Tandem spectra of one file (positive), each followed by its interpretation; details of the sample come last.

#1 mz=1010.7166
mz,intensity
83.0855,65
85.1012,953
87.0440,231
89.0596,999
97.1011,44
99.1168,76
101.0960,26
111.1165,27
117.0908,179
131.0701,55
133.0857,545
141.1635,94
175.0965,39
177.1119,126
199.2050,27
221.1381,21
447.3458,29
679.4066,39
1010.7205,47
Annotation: C49H104NO19+; most likely C49H100O19 as [M+NH4]+. No structure assigned. Estimated probability 0.89. Elutes at 6.6 min.
Peaks: 83.0855 C6H11+ | 85.1012 C6H13+ | 87.0440 C4H7O2+ | 89.0596 C4H9O2+ | 97.1011 C7H13+ | 99.1168 C7H15+ | 117.0908 C6H13O2+ | 131.0701 C6H11O3+ | 141.1635 C10H21+ | 177.1119 C8H17O4+ | 1010.7205 C49H104NO19+ (precursor)
Ranked candidates for C49H100O19 [M+NH4]+: CCCCCCCCCCOCC(C)OCC(C)OCC(C)OCCOCCOCCOCCOCCOCCOCCOCCOCCOCCOCCOCCOCCOCCOCCO (in silico), p=0.16 | CCCCCCCCCCCCCOCCOCCOCCOCCOCCOCCOCCOCCOCCOCCOCCOCCOCCOCCOCCOCCOCCOCCO, p=0.04 | CC(C)CCCCCCCCCCOCCOCCOCCOCCOCCOCCOCCOCCOCCOCCOCCOCCOCCOCCOCCOCCOCCOCCO, p=0.03 | not listed, p=0.77

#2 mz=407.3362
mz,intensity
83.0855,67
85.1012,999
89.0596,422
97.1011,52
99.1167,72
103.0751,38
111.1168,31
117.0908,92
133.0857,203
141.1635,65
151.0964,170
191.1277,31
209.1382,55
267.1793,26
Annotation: [M+H]+ of C22H46O6; a weak lead is Laureth-5, CCCCCCCCCCCCOCCOCCOCCOCCOCCO or something close to it. Estimated probability 0.70. Elutes at 6.6 min.
Peaks: 83.0855 C6H11+ | 85.1012 C6H13+ | 97.1011 C7H13+ | 99.1167 C7H15+ | 117.0908 C6H13O2+ | 141.1635 C10H21+ | 151.0964 C6H15O4+ | 209.1382 C9H21O5+ (loss of C13H26O)
Ranked candidates for C22H46O6 [M+H]+: Laureth-5, CCCCCCCCCCCCOCCOCCOCCOCCOCCO, p=0.70 | CCCCCCCCC(C)CCOCCOCCOCCOCCOCCO, p=0.04 | CCCCCCC(C)CCCCOCCOCCOCCOCCOCCO, p=0.03 | not listed, p=0.23

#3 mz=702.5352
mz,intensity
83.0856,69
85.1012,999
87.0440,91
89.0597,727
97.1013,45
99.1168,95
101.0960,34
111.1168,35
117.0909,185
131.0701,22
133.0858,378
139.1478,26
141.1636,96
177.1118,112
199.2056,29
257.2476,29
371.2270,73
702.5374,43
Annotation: C35H76NO12+; most likely C35H72O12 as [M+NH4]+. No structure assigned. Estimated probability 0.78. Elutes at 6.8 min.
Peaks: 83.0856 C6H11+ | 85.1012 C6H13+ | 87.0440 C4H7O2+ | 89.0597 C4H9O2+ | 97.1013 C7H13+ | 99.1168 C7H15+ | 117.0909 C6H13O2+ | 141.1636 C10H21+ | 177.1118 C8H17O4+ | 371.2270 C16H35O9+ | 702.5374 C35H76NO12+ (precursor)
Ranked candidates for C35H72O12 [M+NH4]+: CCCCCCCCCCCCCOCCOCCOCCOCCOCCOCCOCCOCCOCCOCCOCCO, p=0.47 | CC(C)CCCCCCCCCCOCCOCCOCCOCCOCCOCCOCCOCCOCCOCCOCCO, p=0.04 | not listed, p=0.49

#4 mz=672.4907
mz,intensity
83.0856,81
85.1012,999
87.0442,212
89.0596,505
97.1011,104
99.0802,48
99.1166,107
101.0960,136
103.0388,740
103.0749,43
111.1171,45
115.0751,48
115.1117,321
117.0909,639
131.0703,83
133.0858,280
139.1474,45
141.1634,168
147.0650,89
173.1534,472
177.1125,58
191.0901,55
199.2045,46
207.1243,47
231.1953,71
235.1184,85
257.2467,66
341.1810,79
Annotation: Best ion formula, uncertain: C33H70NO12+. The call may need more than this one scan. Estimated probability 0.64. Elutes at 6.8 min.
Peaks: 83.0856 C6H11+ | 85.1012 C6H13+ | 87.0442 C4H7O2+ | 89.0596 C4H9O2+ | 97.1011 C7H13+ | 99.0802 C6H11O+ | 99.1166 C7H15+ | 101.0960 C6H13O+ | 103.0388 C4H7O3+ | 103.0749 C5H11O2+ | 111.1171 C8H15+ | 115.0751 C6H11O2+ | 115.1117 C7H15O+ | 117.0909 C6H13O2+ | 131.0703 C6H11O3+ | 139.1474 C10H19+ | 141.1634 C10H21+ | 147.0650 C6H11O4+ | 173.1534 C10H21O2+ | 177.1125 C8H17O4+ | 199.2045 C13H27O+ | 231.1953 C13H27O3+ | 257.2467 C16H33O2+ | 341.1810 C14H29O9+

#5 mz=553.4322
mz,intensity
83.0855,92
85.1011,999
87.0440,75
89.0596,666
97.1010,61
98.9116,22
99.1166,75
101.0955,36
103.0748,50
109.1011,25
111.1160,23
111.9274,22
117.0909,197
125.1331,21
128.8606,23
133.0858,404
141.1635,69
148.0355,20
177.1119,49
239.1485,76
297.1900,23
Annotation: Best ion formula, uncertain: C29H61O9+. Class: Organooxygen compounds. Estimated probability 0.88. Elutes at 6.8 min.
Peaks: 83.0855 C6H11+ | 85.1011 C6H13+ | 87.0440 C4H7O2+ | 89.0596 C4H9O2+ | 97.1010 C7H13+ | 99.1166 C7H15+ | 103.0748 C5H11O2+ | 117.0909 C6H13O2+ | 141.1635 C10H21+ | 177.1119 C8H17O4+ | 239.1485 C10H23O6+

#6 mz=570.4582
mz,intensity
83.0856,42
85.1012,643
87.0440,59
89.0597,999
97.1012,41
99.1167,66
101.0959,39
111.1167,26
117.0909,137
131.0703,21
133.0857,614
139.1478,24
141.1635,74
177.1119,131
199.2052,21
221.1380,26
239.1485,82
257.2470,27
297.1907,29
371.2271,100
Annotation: C29H64NO9+; most likely C29H60O9 as [M+NH4]+. No structure assigned. Estimated probability 0.97. Elutes at 6.8 min.
Peaks: 83.0856 C6H11+ | 85.1012 C6H13+ | 87.0440 C4H7O2+ | 89.0597 C4H9O2+ | 97.1012 C7H13+ | 99.1167 C7H15+ | 117.0909 C6H13O2+ | 141.1635 C10H21+ | 177.1119 C8H17O4+ | 239.1485 C10H23O6+ | 371.2271 C16H35O9+ (loss of C13H29N)
Ranked candidates for C29H60O9 [M+NH4]+: CCCCCCCCCCCCCOCCOCCOCCOCCOCCOCCOCCOCCO, p=0.24 | CCCCCCCCCCCCOCCOCCOCCOCCOCCOCCOCCOCCOC, p=0.04 | CC(C)CCCCCCCCCCOCCOCCOCCOCCOCCOCCOCCOCCO, p=0.03 | not listed, p=0.69

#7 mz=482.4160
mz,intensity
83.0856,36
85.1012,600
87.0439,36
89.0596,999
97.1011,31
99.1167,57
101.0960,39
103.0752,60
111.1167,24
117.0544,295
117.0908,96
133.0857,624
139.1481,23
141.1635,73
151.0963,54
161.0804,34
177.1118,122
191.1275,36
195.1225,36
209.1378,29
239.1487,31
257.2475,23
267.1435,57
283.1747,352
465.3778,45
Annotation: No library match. No confident formula. By mass alone: 151.0963 C6H15O4+, 141.1635 C10H21+, 117.0908 C6H13O2+, 117.0544 C5H9O3+, 103.0752 C5H11O2+, 99.1167 C7H15+, 89.0596 C4H9O2+, 85.1012 C6H13+. Possible markers: 89.0596 (polyethylene glycol unit). Elutes at 6.8 min.

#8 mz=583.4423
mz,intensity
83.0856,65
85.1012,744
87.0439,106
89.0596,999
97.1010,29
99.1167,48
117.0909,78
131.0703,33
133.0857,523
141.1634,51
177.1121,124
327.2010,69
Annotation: [M+H]+ of C30H62O10; a weak lead is Polidocanol, CCCCCCCCCCCCOCCOCCOCCOCCOCCOCCOCCOCCOCCO or something close to it. Estimated probability 0.59. Elutes at 6.5 min.
Peaks: 83.0856 C6H11+ | 85.1012 C6H13+ | 87.0439 C4H7O2+ | 89.0596 C4H9O2+ | 99.1167 C7H15+ | 117.0909 C6H13O2+ | 141.1634 C10H21+ | 177.1121 C8H17O4+ | 327.2010 C14H31O8+
Ranked candidates for C30H62O10 [M+H]+: Polidocanol, CCCCCCCCCCCCOCCOCCOCCOCCOCCOCCOCCOCCOCCO, p=0.59 | not listed, p=0.41

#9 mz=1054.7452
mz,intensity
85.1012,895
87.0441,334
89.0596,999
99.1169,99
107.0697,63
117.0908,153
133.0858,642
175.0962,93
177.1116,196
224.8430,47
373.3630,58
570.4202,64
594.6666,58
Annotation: Best ion formula, uncertain: C51H108NO20+. Estimated probability 0.70. Elutes at 6.6 min.
Peaks: 85.1012 C6H13+ | 87.0441 C4H7O2+ | 89.0596 C4H9O2+ | 99.1169 C7H15+ | 107.0697 C4H11O3+ | 117.0908 C6H13O2+ | 175.0962 C8H15O4+ | 177.1116 C8H17O4+
Ranked candidates for C51H104O20 [M+NH4]+: CCCCCCCCCCOCC(C)OCC(C)OCC(C)OCCOCCOCCOCCOCCOCCOCCOCCOCCOCCOCCOCCOCCOCCOCCOCCO (in silico), p=0.16 | not listed, p=0.84

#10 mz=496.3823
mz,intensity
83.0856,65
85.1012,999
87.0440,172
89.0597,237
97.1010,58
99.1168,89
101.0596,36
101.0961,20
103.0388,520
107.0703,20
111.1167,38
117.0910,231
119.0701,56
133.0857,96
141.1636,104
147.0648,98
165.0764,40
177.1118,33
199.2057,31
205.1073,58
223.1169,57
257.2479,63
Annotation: Best ion formula, uncertain: C25H54NO8+. A better scan would help confirm this. Estimated probability 0.56. Elutes at 6.9 min.
Peaks: 83.0856 C6H11+ | 85.1012 C6H13+ | 87.0440 C4H7O2+ | 89.0597 C4H9O2+ | 97.1010 C7H13+ | 99.1168 C7H15+ | 103.0388 C4H7O3+ | 117.0910 C6H13O2+ | 119.0701 C5H11O3+ | 141.1636 C10H21+ | 147.0648 C6H11O4+ | 165.0764 C6H13O5+ | 205.1073 C9H17O5+ | 223.1169 C9H19O6+ | 257.2479 C16H33O2+
Ranked candidates for C25H50O8 [M+NH4]+: CCCCCCCCCCCC(=O)OCCOCCOCCOCCOCCOCCOC, p=0.35 | not listed, p=0.65

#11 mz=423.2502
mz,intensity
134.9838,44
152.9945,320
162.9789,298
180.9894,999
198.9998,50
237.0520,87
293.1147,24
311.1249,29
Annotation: [M+H]+ of C20H39O7P; best candidate, uncertain: dibutyl 2-dibutoxyphosphorylbutanedioate, CCCCOC(=O)CC(C(=O)OCCCC)P(=O)(OCCCC)OCCCC. Estimated probability 0.64. Elutes at 6.7 min.
Peaks: 134.9838 C3H4O4P+ | 152.9945 C3H6O5P+ | 162.9789 C4H4O5P+ | 180.9894 C4H6O6P+ | 198.9998 C4H8O7P+ | 237.0520 C8H14O6P+ (loss of C12H26O)
Ranked candidates for C20H39O7P [M+H]+: dibutyl 2-dibutoxyphosphorylbutanedioate, CCCCOC(=O)CC(C(=O)OCCCC)P(=O)(OCCCC)OCCCC, p=0.64 | not listed, p=0.36

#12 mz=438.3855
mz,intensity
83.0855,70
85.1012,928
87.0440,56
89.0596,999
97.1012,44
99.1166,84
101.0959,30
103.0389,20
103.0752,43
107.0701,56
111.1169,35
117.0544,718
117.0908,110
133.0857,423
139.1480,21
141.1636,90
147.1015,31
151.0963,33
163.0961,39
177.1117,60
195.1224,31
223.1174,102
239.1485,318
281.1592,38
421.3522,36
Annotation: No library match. No confident formula. By mass alone: 141.1636 C10H21+, 117.0908 C6H13O2+, 117.0544 C5H9O3+, 107.0701 C4H11O3+, 99.1166 C7H15+, 89.0596 C4H9O2+, 87.0440 C4H7O2+, 85.1012 C6H13+, 83.0855 C6H11+. Possible markers: 89.0596 (polyethylene glycol unit). Elutes at 6.9 min.

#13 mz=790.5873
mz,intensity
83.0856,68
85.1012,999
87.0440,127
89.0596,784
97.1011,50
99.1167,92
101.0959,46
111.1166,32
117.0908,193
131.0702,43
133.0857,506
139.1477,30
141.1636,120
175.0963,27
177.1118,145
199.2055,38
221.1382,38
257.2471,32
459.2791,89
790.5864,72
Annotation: C39H84NO14+; most likely C39H80O14 as [M+NH4]+. No structure assigned. Estimated probability 0.82. Elutes at 6.7 min.
Peaks: 83.0856 C6H11+ | 85.1012 C6H13+ | 87.0440 C4H7O2+ | 89.0596 C4H9O2+ | 97.1011 C7H13+ | 99.1167 C7H15+ | 101.0959 C6H13O+ | 117.0908 C6H13O2+ | 131.0702 C6H11O3+ | 141.1636 C10H21+ | 177.1118 C8H17O4+ | 459.2791 C20H43O11+ | 790.5864 C39H84NO14+ (precursor)
Ranked candidates for C39H80O14 [M+NH4]+: CCCCCCCCCCCCCOCCOCCOCCOCCOCCOCCOCCOCCOCCOCCOCCOCCOCCO, p=0.45 | CC(C)CCCCCCCCCCOCCOCCOCCOCCOCCOCCOCCOCCOCCOCCOCCOCCOCCO, p=0.05 | not listed, p=0.50

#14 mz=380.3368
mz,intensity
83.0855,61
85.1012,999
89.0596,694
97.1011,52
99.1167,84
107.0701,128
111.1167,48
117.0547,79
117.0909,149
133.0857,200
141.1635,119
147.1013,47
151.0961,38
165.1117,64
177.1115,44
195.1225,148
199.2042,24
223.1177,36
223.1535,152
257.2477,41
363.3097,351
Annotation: Likely 3,6,9,12-Tetraoxatetracosan-1-ol, CCCCCCCCCCCCOCCOCCOCCOCCO or a close isomer (C20H42O5, [M+NH4]+). Class: Organooxygen compounds. Estimated probability 0.79. Elutes at 6.6 min.
Peaks: 83.0855 C6H11+ | 85.1012 C6H13+ | 97.1011 C7H13+ | 99.1167 C7H15+ | 107.0701 C4H11O3+ | 111.1167 C8H15+ | 117.0547 C5H9O3+ | 117.0909 C6H13O2+ | 141.1635 C10H21+ | 147.1013 C7H15O3+ | 165.1117 C7H17O4+ | 195.1225 C8H19O5+ (loss of C12H27N) | 223.1535 C10H23O5+ (loss of C10H23N) | 363.3097 C20H43O5+ (loss of NH3)
Ranked candidates for C20H42O5 [M+NH4]+: 3,6,9,12-Tetraoxatetracosan-1-ol, CCCCCCCCCCCCOCCOCCOCCOCCO, p=0.79 | 2-[2-[2-[2-(3-methylundecoxy)ethoxy]ethoxy]ethoxy]ethanol, CCCCCCCCC(C)CCOCCOCCOCCOCCO, p=0.06 | not listed, p=0.15

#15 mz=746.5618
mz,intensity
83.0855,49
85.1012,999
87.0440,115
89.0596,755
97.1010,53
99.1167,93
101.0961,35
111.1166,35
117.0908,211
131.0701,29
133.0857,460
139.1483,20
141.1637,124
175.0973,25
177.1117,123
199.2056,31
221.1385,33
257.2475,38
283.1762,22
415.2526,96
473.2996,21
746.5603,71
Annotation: C37H80NO13+; most likely C37H76O13 as [M+NH4]+. No structure assigned. Estimated probability 0.74. Elutes at 6.7 min.
Peaks: 83.0855 C6H11+ | 85.1012 C6H13+ | 87.0440 C4H7O2+ | 89.0596 C4H9O2+ | 97.1010 C7H13+ | 99.1167 C7H15+ | 117.0908 C6H13O2+ | 141.1637 C10H21+ | 177.1117 C8H17O4+ | 415.2526 C18H39O10+ | 746.5603 C37H80NO13+ (precursor)
Ranked candidates for C37H76O13 [M+NH4]+: CCCCCCCCCCCCCOCCOCCOCCOCCOCCOCCOCCOCCOCCOCCOCCOCCO, p=0.37 | CC(C)CCCCCCCCCCOCCOCCOCCOCCOCCOCCOCCOCCOCCOCCOCCOCCO, p=0.04 | not listed, p=0.59

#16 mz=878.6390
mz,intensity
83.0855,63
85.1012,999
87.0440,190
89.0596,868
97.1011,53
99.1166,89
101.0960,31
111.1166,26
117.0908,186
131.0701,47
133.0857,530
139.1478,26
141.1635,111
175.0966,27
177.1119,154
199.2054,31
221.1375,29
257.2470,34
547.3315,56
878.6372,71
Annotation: [M+NH4]+ of C43H88O16; a weak lead is CCCCCCCCCCCCCOCCOCCOCCOCCOCCOCCOCCOCCOCCOCCOCCOCCOCCOCCOCCO or something close to it. Estimated probability 0.52. Elutes at 6.7 min.
Peaks: 83.0855 C6H11+ | 85.1012 C6H13+ | 87.0440 C4H7O2+ | 89.0596 C4H9O2+ | 97.1011 C7H13+ | 99.1166 C7H15+ | 117.0908 C6H13O2+ | 131.0701 C6H11O3+ | 141.1635 C10H21+ | 177.1119 C8H17O4+ | 547.3315 C24H51O13+ | 878.6372 C43H92NO16+ (precursor)
Ranked candidates for C43H88O16 [M+NH4]+: CCCCCCCCCCCCCOCCOCCOCCOCCOCCOCCOCCOCCOCCOCCOCCOCCOCCOCCOCCO, p=0.15 | not listed, p=0.85

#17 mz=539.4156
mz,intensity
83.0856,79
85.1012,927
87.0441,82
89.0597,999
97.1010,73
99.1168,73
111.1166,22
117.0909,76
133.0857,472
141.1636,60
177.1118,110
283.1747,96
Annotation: [M+H]+ of C28H58O9; a weak lead is Octaethylene glycol monododecyl ether, CCCCCCCCCCCCOCCOCCOCCOCCOCCOCCOCCOCCO or something close to it. Estimated probability 0.51. Elutes at 6.5 min.
Peaks: 83.0856 C6H11+ | 85.1012 C6H13+ | 87.0441 C4H7O2+ | 89.0597 C4H9O2+ | 97.1010 C7H13+ | 99.1168 C7H15+ | 117.0909 C6H13O2+ | 141.1636 C10H21+ | 177.1118 C8H17O4+ | 283.1747 C12H27O7+
Ranked candidates for C28H58O9 [M+H]+: Octaethylene glycol monododecyl ether, CCCCCCCCCCCCOCCOCCOCCOCCOCCOCCOCCOCCO, p=0.45 | CC(C)CC(C)CC(CC(C)C)OCCOCCOCCOCCOCCOCCOCCOCCO, p=0.05 | not listed, p=0.50

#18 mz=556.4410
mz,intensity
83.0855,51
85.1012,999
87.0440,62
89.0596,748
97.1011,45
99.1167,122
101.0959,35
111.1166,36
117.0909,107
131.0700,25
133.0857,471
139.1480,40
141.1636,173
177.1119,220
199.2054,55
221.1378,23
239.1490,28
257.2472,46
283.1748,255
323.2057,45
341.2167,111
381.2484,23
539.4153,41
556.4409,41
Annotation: [M+NH4]+ of C28H58O9; a weak lead is Octaethylene glycol monododecyl ether, CCCCCCCCCCCCOCCOCCOCCOCCOCCOCCOCCOCCO or something close to it. Estimated probability 0.55. Elutes at 6.5 min.
Peaks: 83.0855 C6H11+ | 85.1012 C6H13+ | 87.0440 C4H7O2+ | 89.0596 C4H9O2+ | 97.1011 C7H13+ | 99.1167 C7H15+ | 117.0909 C6H13O2+ | 139.1480 C10H19+ | 141.1636 C10H21+ | 177.1119 C8H17O4+ | 199.2054 C13H27O+ | 257.2472 C16H33O2+ | 283.1748 C12H27O7+ | 341.2167 C15H33O8+ | 539.4153 C28H59O9+ (loss of NH3) | 556.4409 C28H62NO9+ (precursor)
Ranked candidates for C28H58O9 [M+NH4]+: Octaethylene glycol monododecyl ether, CCCCCCCCCCCCOCCOCCOCCOCCOCCOCCOCCOCCO, p=0.55 | not listed, p=0.45

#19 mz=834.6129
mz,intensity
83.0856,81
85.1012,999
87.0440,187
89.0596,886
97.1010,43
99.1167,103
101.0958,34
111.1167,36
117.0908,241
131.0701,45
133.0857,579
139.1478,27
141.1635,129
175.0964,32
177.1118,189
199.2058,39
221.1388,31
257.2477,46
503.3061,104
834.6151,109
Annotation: [M+NH4]+ of C41H84O15; a weak lead is CCCCCCCCCCCCCOCCOCCOCCOCCOCCOCCOCCOCCOCCOCCOCCOCCOCCOCCO or something close to it. Estimated probability 0.51. Elutes at 6.7 min.
Peaks: 83.0856 C6H11+ | 85.1012 C6H13+ | 87.0440 C4H7O2+ | 89.0596 C4H9O2+ | 97.1010 C7H13+ | 99.1167 C7H15+ | 117.0908 C6H13O2+ | 131.0701 C6H11O3+ | 141.1635 C10H21+ | 177.1118 C8H17O4+ | 257.2477 C16H33O2+ | 503.3061 C22H47O12+ | 834.6151 C41H88NO15+ (precursor)
Ranked candidates for C41H84O15 [M+NH4]+: CCCCCCCCCCCCCOCCOCCOCCOCCOCCOCCOCCOCCOCCOCCOCCOCCOCCOCCO, p=0.37 | CC(C)CCCCCCCCCCOCCOCCOCCOCCOCCOCCOCCOCCOCCOCCOCCOCCOCCOCCO, p=0.05 | not listed, p=0.58

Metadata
Source given for the study: Homo sapiens
Acquired on: Q Exactive
Material: surface swab
Extract: ethanol
Setting: house
Study: Homechem LCMS data
Repository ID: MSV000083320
